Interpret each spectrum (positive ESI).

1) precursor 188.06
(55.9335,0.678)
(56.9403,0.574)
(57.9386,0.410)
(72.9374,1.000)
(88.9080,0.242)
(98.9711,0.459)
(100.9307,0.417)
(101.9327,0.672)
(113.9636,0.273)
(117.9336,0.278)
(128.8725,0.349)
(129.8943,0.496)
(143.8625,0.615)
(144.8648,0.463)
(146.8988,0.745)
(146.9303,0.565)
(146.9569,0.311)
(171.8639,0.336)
Reads as inorganic or metal-containing ion. Retention time: 1192 s.

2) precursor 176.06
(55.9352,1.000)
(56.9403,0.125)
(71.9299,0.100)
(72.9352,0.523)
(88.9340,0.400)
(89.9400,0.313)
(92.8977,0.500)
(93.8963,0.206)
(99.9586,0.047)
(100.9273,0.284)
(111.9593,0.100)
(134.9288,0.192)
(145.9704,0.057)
Reads as inorganic or metal-containing ion. Retention time: 1192 s.

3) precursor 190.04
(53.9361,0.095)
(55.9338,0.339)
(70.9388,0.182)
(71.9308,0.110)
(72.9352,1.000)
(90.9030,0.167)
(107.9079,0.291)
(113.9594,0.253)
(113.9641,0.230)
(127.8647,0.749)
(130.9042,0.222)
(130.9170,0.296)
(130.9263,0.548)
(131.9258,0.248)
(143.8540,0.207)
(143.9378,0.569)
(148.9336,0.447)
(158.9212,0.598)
Reads as inorganic or metal-containing ion. A better scan would help confirm this. Retention time: 1192 s.

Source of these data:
Instrument: ABI Sciex 5600 TripleTOF
Study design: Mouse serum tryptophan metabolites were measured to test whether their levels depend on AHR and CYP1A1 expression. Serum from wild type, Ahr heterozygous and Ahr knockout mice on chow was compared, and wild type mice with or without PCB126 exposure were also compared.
Run type: standard
Run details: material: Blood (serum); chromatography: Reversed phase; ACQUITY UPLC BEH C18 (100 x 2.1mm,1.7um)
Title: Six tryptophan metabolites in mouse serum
